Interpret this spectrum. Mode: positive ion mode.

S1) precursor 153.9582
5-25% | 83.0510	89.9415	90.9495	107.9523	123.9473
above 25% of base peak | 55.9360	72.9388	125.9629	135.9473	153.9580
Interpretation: Likely inorganic or metal-containing ion. Confidence 0.80. Elutes at 17.8 min.

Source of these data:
Species: Homo sapiens
Study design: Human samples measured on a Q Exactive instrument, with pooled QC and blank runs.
Method: Q Exactive
Data set: data grenoble-08-06-2020-blabla
Repository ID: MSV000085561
